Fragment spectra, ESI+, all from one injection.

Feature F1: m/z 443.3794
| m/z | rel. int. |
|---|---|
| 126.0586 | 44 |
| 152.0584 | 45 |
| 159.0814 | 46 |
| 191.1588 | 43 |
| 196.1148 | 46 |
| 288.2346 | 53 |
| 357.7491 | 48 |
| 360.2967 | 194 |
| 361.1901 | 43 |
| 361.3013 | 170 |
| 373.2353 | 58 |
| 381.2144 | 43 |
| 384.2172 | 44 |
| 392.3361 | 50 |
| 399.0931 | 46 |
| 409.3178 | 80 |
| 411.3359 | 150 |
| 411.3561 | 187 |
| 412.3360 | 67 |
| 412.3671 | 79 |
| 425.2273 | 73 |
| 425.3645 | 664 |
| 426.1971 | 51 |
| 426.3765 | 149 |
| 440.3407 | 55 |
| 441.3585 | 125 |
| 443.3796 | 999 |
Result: Neutral losses: CH5N to 412.3360, CH4O to 411.3561. tR 5.7 min.

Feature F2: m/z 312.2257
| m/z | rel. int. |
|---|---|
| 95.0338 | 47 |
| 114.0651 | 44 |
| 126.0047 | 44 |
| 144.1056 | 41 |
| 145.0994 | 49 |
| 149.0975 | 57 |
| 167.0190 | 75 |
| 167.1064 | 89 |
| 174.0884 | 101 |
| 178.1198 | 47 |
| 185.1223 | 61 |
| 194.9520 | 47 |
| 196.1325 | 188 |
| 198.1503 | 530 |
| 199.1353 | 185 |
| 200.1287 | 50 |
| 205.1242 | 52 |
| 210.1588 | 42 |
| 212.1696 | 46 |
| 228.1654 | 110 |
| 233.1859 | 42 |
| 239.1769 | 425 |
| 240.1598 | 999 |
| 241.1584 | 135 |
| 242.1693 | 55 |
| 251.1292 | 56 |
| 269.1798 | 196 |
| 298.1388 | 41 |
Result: Tentative formulas, best first: C16H30N3O3+, score 0.13. tR 2.9 min.

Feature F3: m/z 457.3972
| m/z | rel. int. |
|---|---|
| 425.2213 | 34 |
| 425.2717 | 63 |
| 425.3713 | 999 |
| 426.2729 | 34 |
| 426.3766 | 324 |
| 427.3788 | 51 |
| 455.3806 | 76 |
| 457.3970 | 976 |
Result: Tentative composition C26H53N2O4+. This ion alone may not settle the call. Confidence 0.60. tR 6.0 min.
Peak assignments: 425.3713 C25H49N2O3+ (loss of CH4O); 457.3970 precursor

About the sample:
Source given for the study: animalia
Acquired on: maXis
Preparation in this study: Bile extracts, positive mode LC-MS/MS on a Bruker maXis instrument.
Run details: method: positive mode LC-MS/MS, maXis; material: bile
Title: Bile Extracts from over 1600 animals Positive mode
